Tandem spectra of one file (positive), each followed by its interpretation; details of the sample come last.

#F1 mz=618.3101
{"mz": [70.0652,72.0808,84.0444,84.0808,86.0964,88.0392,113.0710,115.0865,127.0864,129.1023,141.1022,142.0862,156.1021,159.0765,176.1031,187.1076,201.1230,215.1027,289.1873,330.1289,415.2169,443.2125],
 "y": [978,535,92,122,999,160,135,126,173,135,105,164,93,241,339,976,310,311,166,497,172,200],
 "ion": ["C4H8N+","C4H10N+","C4H6NO+","C5H10N+","C5H12N+","C3H6NO2+","C5H9N2O+","C5H11N2O+","C6H11N2O+","C6H13N2O+","C7H13N2O+","C7H12NO2+","C8H14NO2+","C6H11N2O3+","C6H14N3O3+","C8H15N2O3+","C9H17N2O3+","C9H15N2O4+","C12H25N4O4+","","C17H35O11+",""]}
C25H44N7O11+; most likely C25H43N7O11 as [M+H]+. No structure assigned. Likely class: Carboxylic acids and derivatives. RT 210 s.
Chance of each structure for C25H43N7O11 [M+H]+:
  CCC(C)C(NC(=O)C(CC(=O)O)NC(=O)C(NC(=O)C(N)CC(=O)O)C(C)C)C(=O)NC(CCCNC(N)=O)C(=O)O (in silico) 11%
  not listed 89%

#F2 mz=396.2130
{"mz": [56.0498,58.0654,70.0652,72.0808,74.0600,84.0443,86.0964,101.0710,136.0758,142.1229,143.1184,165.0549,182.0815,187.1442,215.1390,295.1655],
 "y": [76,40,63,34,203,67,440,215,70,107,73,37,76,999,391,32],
 "ion": ["C3H6N+","","C4H8N+","","C3H8NO+","C4H6NO+","C5H12N+","C4H9N2O+","C8H10NO+","C8H16NO+","C7H15N2O+","","C9H12NO3+","C9H19N2O2+","C10H19N2O3+",""]}
C19H30N3O6+; most likely C19H29N3O6 as [M+H]+. No structure assigned. Likely class: Polypeptides. RT 213 s.
Chance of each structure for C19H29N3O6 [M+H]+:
  Thr-Leu-Tyr, CC(C)CC(NC(=O)C(N)C(C)O)C(=O)NC(Cc1ccc(O)cc1)C(=O)O 27%
  Thr-Ile-Tyr, CCC(C)C(NC(=O)C(N)C(C)O)C(=O)NC(Cc1ccc(O)cc1)C(=O)O 11%
  not listed 62%

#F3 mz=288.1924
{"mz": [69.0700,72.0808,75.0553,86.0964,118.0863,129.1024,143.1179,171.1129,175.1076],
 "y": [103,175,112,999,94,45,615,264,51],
 "ion": ["C5H9+","C4H10N+","C2H7N2O+","C5H12N+","C5H12NO2+","C6H13N2O+","C7H15N2O+","C8H15N2O2+","C7H15N2O3+"]}
Tentatively Ile-Gly-Val, CCC(C)C(N)C(=O)NCC(=O)NC(C(=O)O)C(C)C or a related isomer (C13H25N3O4, [M+H]+). Likely class: Polypeptides. RT 214 s.
Chance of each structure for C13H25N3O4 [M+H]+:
  Ile-Gly-Val, CCC(C)C(N)C(=O)NCC(=O)NC(C(=O)O)C(C)C 55%
  Leu-Gly-Val, CC(C)CC(N)C(=O)NCC(=O)NC(C(=O)O)C(C)C 6%
  not listed 39%

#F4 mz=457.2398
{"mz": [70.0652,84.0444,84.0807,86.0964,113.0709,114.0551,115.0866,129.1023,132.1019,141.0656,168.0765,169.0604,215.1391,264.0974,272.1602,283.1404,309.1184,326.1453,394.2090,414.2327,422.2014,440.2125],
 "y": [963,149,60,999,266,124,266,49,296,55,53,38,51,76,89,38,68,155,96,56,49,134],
 "ion": ["C4H8N+","C4H6NO+","C5H10N+","C5H12N+","C5H9N2O+","C5H8NO2+","C5H11N2O+","C6H13N2O+","C6H14NO2+","C6H9N2O2+","C7H10N3O2+","","C10H19N2O3+","C12H14N3O4+","C12H22N3O4+","","C13H17N4O5+","C13H20N5O5+","C18H28N5O5+","","","C19H30N5O7+"]}
Tentative composition C19H33N6O7+. RT 217 s.

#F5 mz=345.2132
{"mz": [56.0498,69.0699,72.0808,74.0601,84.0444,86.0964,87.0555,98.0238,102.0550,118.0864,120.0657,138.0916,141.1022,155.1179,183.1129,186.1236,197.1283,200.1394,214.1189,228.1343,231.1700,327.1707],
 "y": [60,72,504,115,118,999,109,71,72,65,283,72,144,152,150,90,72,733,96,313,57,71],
 "ion": ["C3H6N+","C5H9+","C4H10N+","C3H8NO+","C4H6NO+","C5H12N+","C3H7N2O+","C4H4NO2+","C4H8NO2+","C5H12NO2+","C4H10NO3+","C8H12NO+","C7H13N2O+","C8H15N2O+","C9H15N2O2+","C8H16N3O2+","C10H17N2O2+","C9H18N3O2+","C9H16N3O3+","C10H18N3O3+","C11H23N2O3+",""]}
Tentatively Asn-Val-Ile, CCC(C)C(NC(=O)C(NC(=O)C(N)CC(N)=O)C(C)C)C(=O)O or a related isomer (C15H28N4O5, [M+H]+). RT 218 s.

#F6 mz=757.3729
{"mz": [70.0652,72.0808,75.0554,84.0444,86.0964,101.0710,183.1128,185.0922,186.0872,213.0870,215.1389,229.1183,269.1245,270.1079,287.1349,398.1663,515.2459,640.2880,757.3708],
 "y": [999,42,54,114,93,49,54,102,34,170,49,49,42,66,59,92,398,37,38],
 "ion": ["C4H8N+","C4H10N+","C2H7N2O+","C4H6NO+","C5H12N+","C4H9N2O+","C9H15N2O2+","C8H13N2O3+","","C9H13N2O4+","C10H19N2O3+","C10H17N2O4+","C11H17N4O4+","C11H16N3O5+","C11H19N4O5+","","","","C32H53N8O13+ (precursor)"]}
Tentative composition C32H53N8O13+. Likely class: Polypeptides. RT 222 s.

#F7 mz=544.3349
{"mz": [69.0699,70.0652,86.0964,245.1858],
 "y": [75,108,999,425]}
Fragments with one fitting formula: 86.0964 C5H12N+, 70.0652 C4H8N+, 69.0699 C5H9+. Often a marker: 86.0964 (leucine or isoleucine immonium); isomers are possible. RT 222 s.

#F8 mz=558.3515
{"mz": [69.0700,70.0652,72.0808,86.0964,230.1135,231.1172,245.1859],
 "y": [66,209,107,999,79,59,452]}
Fragments with one fitting formula: 86.0964 C5H12N+, 72.0808 C4H10N+, 70.0652 C4H8N+, 69.0700 C5H9+. Often a marker: 86.0964 (leucine or isoleucine immonium), 70.0652 (proline immonium); isomers are possible. RT 223 s.

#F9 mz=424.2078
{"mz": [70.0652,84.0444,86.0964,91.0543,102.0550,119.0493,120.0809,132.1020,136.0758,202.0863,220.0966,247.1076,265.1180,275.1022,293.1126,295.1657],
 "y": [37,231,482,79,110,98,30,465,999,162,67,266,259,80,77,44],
 "ion": ["","C4H6NO+","C5H12N+","C7H7+","C4H8NO2+","C8H7O+","","C6H14NO2+","C8H10NO+","C12H12NO2+","C12H14NO3+","C13H15N2O3+","C13H17N2O4+","C14H15N2O4+","C14H17N2O5+","C15H23N2O4+"]}
Tentatively Glu-Leu-Tyr, CC(C)CC(NC(=O)C(N)CCC(=O)O)C(=O)NC(Cc1ccc(O)cc1)C(=O)O or a related isomer (C20H29N3O7, [M+H]+). Likely class: Polypeptides. RT 223 s.

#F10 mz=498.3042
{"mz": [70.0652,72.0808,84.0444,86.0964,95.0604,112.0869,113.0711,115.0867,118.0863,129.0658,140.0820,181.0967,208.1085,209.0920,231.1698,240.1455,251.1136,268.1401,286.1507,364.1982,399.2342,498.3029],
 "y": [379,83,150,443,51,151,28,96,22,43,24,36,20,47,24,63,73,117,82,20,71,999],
 "ion": ["C4H8N+","C4H10N+","C4H6NO+","C5H12N+","C5H7N2+","C5H10N3+","C5H9N2O+","C5H11N2O+","C5H12NO2+","C5H9N2O2+","C6H10N3O+","C9H13N2O2+","C10H14N3O2+","C10H13N2O3+","C11H23N2O3+","C10H18N5O2+","C11H15N4O3+","C11H18N5O3+","C11H20N5O4+","C17H26N5O4+","C17H31N6O5+","C22H40N7O6+ (precursor)"]}
C22H40N7O6+; most likely C22H39N7O6 as [M+H]+. No structure assigned. Likely class: Polypeptides. RT 228 s.
Chance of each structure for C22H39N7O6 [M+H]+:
  CC(C)CC(NC(=O)C(CCCNC(=N)N)NC(=O)C1CCC(=O)N1)C(=O)NC(C(=O)O)C(C)C (in silico) 12%
  not listed 88%

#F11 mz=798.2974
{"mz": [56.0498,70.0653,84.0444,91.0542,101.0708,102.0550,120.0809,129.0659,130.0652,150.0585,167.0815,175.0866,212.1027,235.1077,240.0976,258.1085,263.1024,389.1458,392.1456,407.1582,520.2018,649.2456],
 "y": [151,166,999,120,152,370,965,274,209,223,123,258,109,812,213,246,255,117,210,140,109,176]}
Fragments with one fitting formula: 167.0815 C8H11N2O2+, 130.0652 C9H8N+, 129.0659 C5H9N2O2+, 120.0809 C8H10N+, 102.0550 C4H8NO2+, 101.0708 C4H9N2O+, 91.0542 C7H7+, 84.0444 C4H6NO+, 70.0653 C4H8N+, 56.0498 C3H6N+. Often a marker: 130.0652 (indole methylene), 120.0809 (phenylalanine immonium), 84.0444 (glutamate or glutamine fragment); isomers are possible. RT 228 s.

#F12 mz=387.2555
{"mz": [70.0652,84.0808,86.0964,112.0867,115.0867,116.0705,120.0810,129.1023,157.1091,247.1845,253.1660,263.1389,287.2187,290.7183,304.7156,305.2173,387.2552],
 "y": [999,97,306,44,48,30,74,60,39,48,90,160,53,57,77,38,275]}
Fragments with one fitting formula: 129.1023 C6H13N2O+, 120.0810 C8H10N+, 86.0964 C5H12N+, 84.0808 C5H10N+, 70.0652 C4H8N+. Often a marker: 86.0964 (leucine or isoleucine immonium), 70.0652 (proline immonium); isomers are possible. RT 229 s.

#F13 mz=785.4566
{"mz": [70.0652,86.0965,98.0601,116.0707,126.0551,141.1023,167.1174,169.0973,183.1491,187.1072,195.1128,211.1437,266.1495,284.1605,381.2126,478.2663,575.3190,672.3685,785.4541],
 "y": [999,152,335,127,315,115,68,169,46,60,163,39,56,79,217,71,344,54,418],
 "ion": ["C4H8N+","C5H12N+","C5H8NO+","C5H10NO2+","C6H8NO2+","C7H13N2O+","C9H15N2O+","C8H13N2O2+","C10H19N2O+","C8H15N2O3+","C10H15N2O2+","","C13H20N3O3+","C13H22N3O4+","","C23H36N5O6+","C28H43N6O7+","","C39H61N8O9+ (precursor)"]}
C39H61N8O9+; most likely C39H60N8O9 as [M+H]+. No structure assigned. Likely class: Polypeptides. RT 230 s.

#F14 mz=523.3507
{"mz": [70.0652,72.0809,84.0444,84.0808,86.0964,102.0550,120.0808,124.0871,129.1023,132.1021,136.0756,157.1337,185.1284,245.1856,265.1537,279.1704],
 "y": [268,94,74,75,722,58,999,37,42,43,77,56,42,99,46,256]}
Fragments with one fitting formula: 157.1337 C8H17N2O+, 136.0756 C8H10NO+, 120.0808 C8H10N+, 102.0550 C4H8NO2+, 86.0964 C5H12N+, 84.0808 C5H10N+, 84.0444 C4H6NO+, 72.0809 C4H10N+, 70.0652 C4H8N+. Often a marker: 120.0808 (phenylalanine immonium), 86.0964 (leucine or isoleucine immonium), 70.0652 (proline immonium); isomers are possible. Ranked ion formulas (unconfirmed): C25H52N2O7P+ (score 0.12, explains 92%). RT 230 s.

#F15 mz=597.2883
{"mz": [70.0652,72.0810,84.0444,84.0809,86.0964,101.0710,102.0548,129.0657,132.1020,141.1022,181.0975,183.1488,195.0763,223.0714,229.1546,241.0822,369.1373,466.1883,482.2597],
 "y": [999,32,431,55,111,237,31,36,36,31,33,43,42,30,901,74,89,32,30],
 "ion": ["C4H8N+","","C4H6NO+","C5H10N+","C5H12N+","C4H9N2O+","","","","","","C10H19N2O+","C9H11N2O3+","","C11H21N2O3+","C10H13N2O5+","C10H21N6O9+","",""]}
C26H41N6O10+; most likely C26H40N6O10 as [M+H]+. No structure assigned. RT 232 s.

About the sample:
Source: Homo sapiens
Instrument: Q Exactive
Clinical group: cystic fibrosis
Treatment: before Trikafta
Project: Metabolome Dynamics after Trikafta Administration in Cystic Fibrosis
